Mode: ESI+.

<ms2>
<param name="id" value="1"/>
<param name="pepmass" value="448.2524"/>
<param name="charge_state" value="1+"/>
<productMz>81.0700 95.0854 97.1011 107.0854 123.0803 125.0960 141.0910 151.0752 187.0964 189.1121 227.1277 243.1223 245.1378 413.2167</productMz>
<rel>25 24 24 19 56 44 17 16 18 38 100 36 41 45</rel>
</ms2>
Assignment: Tentative composition C21H38NO9+. RT = 181 s.
Peak assignments: m/z 413.2167 C21H33O8+ (H2O + NH3 lost); m/z 245.1378 C12H21O5+; m/z 243.1223 C12H19O5+; m/z 227.1277 C12H19O4+; m/z 189.1121 C9H17O4+; m/z 187.0964 C9H15O4+; m/z 151.0752 C9H11O2+; m/z 141.0910 C8H13O2+; m/z 125.0960 C8H13O+; m/z 123.0803 C8H11O+; m/z 107.0854 C8H11+; m/z 97.1011 C7H13+; m/z 95.0854 C7H11+; m/z 81.0700 C6H9+

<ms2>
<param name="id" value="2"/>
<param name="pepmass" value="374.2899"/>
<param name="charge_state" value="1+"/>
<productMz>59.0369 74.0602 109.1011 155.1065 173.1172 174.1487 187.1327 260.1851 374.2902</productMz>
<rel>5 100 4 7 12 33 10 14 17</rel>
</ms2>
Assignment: Tentative composition C20H40NO5+. A better scan would help confirm this. RT = 184 s.
Peak assignments: m/z 374.2902 precursor; m/z 260.1851 C13H26NO4+ (C7H14O lost); m/z 187.1327 C10H19O3+ (C10H21NO2 lost); m/z 174.1487 C9H20NO2+; m/z 173.1172 C9H17O3+; m/z 155.1065 C9H15O2+; m/z 109.1011 C8H13+; m/z 74.0602 C3H8NO+

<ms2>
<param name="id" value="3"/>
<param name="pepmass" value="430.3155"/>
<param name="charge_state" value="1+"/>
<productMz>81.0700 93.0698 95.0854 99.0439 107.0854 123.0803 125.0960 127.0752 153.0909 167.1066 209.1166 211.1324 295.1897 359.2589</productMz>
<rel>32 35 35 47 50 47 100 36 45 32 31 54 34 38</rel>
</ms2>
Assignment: C23H44NO6+; most likely C23H40O6 as [M+NH4]+. No structure assigned. RT = 181 s.
Peak assignments: m/z 359.2589 C23H35O3+ (H9NO3 lost); m/z 211.1324 C12H19O3+; m/z 209.1166 C12H17O3+; m/z 167.1066 C10H15O2+; m/z 153.0909 C9H13O2+; m/z 127.0752 C7H11O2+; m/z 125.0960 C8H13O+; m/z 123.0803 C8H11O+; m/z 107.0854 C8H11+; m/z 99.0439 C5H7O2+; m/z 95.0854 C7H11+; m/z 93.0698 C7H9+; m/z 81.0700 C6H9+

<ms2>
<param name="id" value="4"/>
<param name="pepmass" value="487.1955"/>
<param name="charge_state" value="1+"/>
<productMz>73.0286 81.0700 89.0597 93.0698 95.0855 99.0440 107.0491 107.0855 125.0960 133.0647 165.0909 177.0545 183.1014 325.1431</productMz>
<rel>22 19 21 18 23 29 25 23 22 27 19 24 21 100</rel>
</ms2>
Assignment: Precursor loses C6H10O5 to 325.1431. Candidate ion formulas, none certain: C26H31O9+ (100% of fragment height). If C26H31O9+: fragments: 325.1431 C20H21O4+, 183.1014 C10H15O3+, 177.0545 C10H9O3+, 165.0909 C10H13O2+, 133.0647 C9H9O+, 125.0960 C8H13O+, 107.0855 C8H11+, 107.0491 C7H7O+, 99.0440 C5H7O2+, 95.0855 C7H11+, 93.0698 C7H9+, 89.0597 C4H9O2+, 81.0700 C6H9+, 73.0286 C3H5O2+. RT = 179 s

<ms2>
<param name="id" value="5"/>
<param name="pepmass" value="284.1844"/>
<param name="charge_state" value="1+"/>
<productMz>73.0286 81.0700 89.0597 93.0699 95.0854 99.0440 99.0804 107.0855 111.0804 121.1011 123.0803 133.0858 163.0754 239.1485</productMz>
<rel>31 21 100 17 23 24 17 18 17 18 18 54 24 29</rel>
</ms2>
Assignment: Tentative composition C15H26NO4+. A better scan would help confirm this. RT = 182 s.
Peak assignments: m/z 123.0803 C8H11O+ (C7H15NO3 lost); m/z 121.1011 C9H13+ (C6H13NO4 lost); m/z 111.0804 C7H11O+ (C8H15NO3 lost); m/z 107.0855 C8H11+ (C7H15NO4 lost); m/z 99.0804 C6H11O+ (C9H15NO3 lost); m/z 99.0440 C5H7O2+ (C10H19NO2 lost); m/z 95.0854 C7H11+ (C8H15NO4 lost); m/z 93.0699 C7H9+ (C8H17NO4 lost); m/z 81.0700 C6H9+; m/z 73.0286 C3H5O2+

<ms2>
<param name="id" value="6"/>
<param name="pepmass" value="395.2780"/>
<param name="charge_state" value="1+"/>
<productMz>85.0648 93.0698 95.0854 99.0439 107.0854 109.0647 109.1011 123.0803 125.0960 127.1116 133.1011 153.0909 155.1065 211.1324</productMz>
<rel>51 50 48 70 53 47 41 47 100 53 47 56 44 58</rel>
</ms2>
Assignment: C23H39O5+; most likely C23H38O5 as [M+H]+. No structure assigned. A better scan would help confirm this. RT = 181 s.
Peak assignments: m/z 211.1324 C12H19O3+ (C11H20O2 lost); m/z 155.1065 C9H15O2+; m/z 153.0909 C9H13O2+; m/z 133.1011 C10H13+; m/z 127.1116 C8H15O+; m/z 125.0960 C8H13O+; m/z 123.0803 C8H11O+; m/z 109.1011 C8H13+; m/z 109.0647 C7H9O+; m/z 107.0854 C8H11+; m/z 99.0439 C5H7O2+; m/z 95.0854 C7H11+; m/z 93.0698 C7H9+; m/z 85.0648 C5H9O+

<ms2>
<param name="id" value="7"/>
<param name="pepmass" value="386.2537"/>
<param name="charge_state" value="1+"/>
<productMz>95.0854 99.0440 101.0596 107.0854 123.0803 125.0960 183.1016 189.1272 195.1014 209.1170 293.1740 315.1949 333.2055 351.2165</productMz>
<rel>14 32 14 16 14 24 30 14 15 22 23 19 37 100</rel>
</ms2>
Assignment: Tentative composition C20H36NO6+. RT = 179 s.
Peak assignments: m/z 351.2165 C20H31O5+ (H2O + NH3 lost); m/z 333.2055 C20H29O4+ (2 H2O + NH3 lost); m/z 315.1949 C20H27O3+ (H9NO3 lost); m/z 293.1740 C17H25O4+ (C3H11NO2 lost); m/z 209.1170 C12H17O3+ (C8H19NO3 lost); m/z 195.1014 C11H15O3+ (C9H21NO3 lost); m/z 189.1272 C13H17O+ (C7H19NO5 lost); m/z 183.1016 C10H15O3+; m/z 125.0960 C8H13O+; m/z 123.0803 C8H11O+; m/z 107.0854 C8H11+; m/z 101.0596 C5H9O2+; m/z 99.0440 C5H7O2+; m/z 95.0854 C7H11+

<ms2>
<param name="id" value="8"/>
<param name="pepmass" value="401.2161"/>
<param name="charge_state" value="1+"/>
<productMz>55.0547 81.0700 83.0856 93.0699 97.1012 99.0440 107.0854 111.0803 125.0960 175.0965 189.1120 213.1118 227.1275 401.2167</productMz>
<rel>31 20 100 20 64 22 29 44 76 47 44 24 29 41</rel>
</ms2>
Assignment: Tentative composition C20H33O8+. RT = 180 s.
Peak assignments: m/z 401.2167 precursor; m/z 227.1275 C12H19O4+ (C8H14O4 lost); m/z 213.1118 C11H17O4+ (C9H16O4 lost); m/z 189.1120 C9H17O4+; m/z 175.0965 C8H15O4+; m/z 125.0960 C8H13O+; m/z 111.0803 C7H11O+; m/z 107.0854 C8H11+; m/z 99.0440 C5H7O2+; m/z 97.1012 C7H13+; m/z 93.0699 C7H9+; m/z 83.0856 C6H11+; m/z 81.0700 C6H9+; m/z 55.0547 C4H7+

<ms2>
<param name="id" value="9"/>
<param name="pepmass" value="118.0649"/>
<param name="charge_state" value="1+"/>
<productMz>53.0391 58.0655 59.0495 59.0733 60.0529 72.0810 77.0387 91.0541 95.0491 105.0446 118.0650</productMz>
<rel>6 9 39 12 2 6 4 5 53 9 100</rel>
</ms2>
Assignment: Ion formula C8H8N+; adduct and structure open. A better scan would help confirm this. RT = 182 s

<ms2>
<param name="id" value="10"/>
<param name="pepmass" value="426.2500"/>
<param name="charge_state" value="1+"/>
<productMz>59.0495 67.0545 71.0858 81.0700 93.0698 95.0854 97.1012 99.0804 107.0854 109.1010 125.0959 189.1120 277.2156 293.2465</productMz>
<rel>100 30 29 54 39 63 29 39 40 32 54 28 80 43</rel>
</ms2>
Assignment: Small ions: 125.0959 C8H13O+, 109.1010 C8H13+, 107.0854 C8H11+, 99.0804 C6H11O+, 97.1012 C7H13+, 95.0854 C7H11+, 93.0698 C7H9+, 81.0700 C6H9+, 71.0858 C5H11+, 67.0545 C5H7+, 59.0495 C3H7O+. Candidate ion formulas, none certain: C22H36NO7+ (100% of fragment height). RT = 182 s

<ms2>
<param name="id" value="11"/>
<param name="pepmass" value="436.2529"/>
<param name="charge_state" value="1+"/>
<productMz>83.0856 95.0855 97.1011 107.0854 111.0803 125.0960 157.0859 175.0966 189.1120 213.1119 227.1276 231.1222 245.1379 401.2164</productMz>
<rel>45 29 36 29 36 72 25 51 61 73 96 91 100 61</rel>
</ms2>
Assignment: Tentative composition C20H38NO9+. RT = 181 s.
Peak assignments: m/z 401.2164 C20H33O8+ (H2O + NH3 lost); m/z 245.1379 C12H21O5+ (C8H17NO4 lost); m/z 231.1222 C11H19O5+; m/z 227.1276 C12H19O4+; m/z 213.1119 C11H17O4+; m/z 189.1120 C9H17O4+; m/z 175.0966 C8H15O4+; m/z 157.0859 C8H13O3+; m/z 125.0960 C8H13O+; m/z 111.0803 C7H11O+; m/z 107.0854 C8H11+; m/z 97.1011 C7H13+; m/z 95.0855 C7H11+; m/z 83.0856 C6H11+

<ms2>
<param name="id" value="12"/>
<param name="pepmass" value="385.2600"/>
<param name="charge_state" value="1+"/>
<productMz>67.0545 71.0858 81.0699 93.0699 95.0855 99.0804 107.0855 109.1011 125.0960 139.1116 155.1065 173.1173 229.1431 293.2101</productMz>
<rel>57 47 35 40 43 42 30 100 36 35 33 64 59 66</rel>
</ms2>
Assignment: Tentatively the lipid MG 18:3;O2 (C21H36O6, [M+H]+). RT = 185 s.
Peak assignments: m/z 293.2101 C18H29O3+ (C3H8O3 lost); m/z 229.1431 C12H21O4+ (C9H16O2 lost); m/z 173.1173 C9H17O3+; m/z 155.1065 C9H15O2+; m/z 139.1116 C9H15O+; m/z 125.0960 C8H13O+; m/z 109.1011 C8H13+; m/z 107.0855 C8H11+; m/z 99.0804 C6H11O+; m/z 95.0855 C7H11+; m/z 93.0699 C7H9+; m/z 81.0699 C6H9+; m/z 71.0858 C5H11+; m/z 67.0545 C5H7+

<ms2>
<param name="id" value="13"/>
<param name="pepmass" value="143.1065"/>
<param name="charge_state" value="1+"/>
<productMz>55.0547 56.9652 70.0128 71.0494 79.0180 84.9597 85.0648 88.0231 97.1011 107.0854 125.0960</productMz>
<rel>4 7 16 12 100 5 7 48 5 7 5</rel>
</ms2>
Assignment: C8H15O2+; most likely C8H14O2 as [M+H]+. No structure assigned. Some main peaks are unassigned, so the spectrum may be mixed. RT = 184 s

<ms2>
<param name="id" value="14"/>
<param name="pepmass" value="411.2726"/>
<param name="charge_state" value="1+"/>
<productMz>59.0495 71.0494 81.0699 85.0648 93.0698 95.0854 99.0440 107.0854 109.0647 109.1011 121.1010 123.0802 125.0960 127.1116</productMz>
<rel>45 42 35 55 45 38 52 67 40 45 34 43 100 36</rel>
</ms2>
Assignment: C23H39O6+; most likely C23H38O6 as [M+H]+. No structure assigned. RT = 180 s.
Peak assignments: m/z 127.1116 C8H15O+; m/z 125.0960 C8H13O+; m/z 123.0802 C8H11O+; m/z 121.1010 C9H13+; m/z 109.1011 C8H13+; m/z 109.0647 C7H9O+; m/z 107.0854 C8H11+; m/z 99.0440 C5H7O2+; m/z 95.0854 C7H11+; m/z 93.0698 C7H9+; m/z 85.0648 C5H9O+; m/z 81.0699 C6H9+; m/z 71.0494 C4H7O+; m/z 59.0495 C3H7O+

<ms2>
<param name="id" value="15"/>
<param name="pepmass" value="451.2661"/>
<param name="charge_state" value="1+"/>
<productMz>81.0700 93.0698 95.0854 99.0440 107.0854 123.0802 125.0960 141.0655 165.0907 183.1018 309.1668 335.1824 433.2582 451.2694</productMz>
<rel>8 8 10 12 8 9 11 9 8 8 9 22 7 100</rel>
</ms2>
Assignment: Tentative composition C25H39O7+. A better scan would help confirm this. RT = 180 s.
Peak assignments: m/z 451.2694 precursor; m/z 433.2582 C25H37O6+ (H2O lost); m/z 183.1018 C10H15O3+; m/z 165.0907 C10H13O2+; m/z 125.0960 C8H13O+; m/z 123.0802 C8H11O+; m/z 107.0854 C8H11+; m/z 99.0440 C5H7O2+; m/z 95.0854 C7H11+; m/z 93.0698 C7H9+; m/z 81.0700 C6H9+

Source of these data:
Source given for the study: environmental samples
Acquired on: Q Exactive
Preparation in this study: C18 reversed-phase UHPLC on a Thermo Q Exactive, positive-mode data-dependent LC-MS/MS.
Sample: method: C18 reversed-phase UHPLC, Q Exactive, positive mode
Study: EMP 500 Metabolomics
Keywords: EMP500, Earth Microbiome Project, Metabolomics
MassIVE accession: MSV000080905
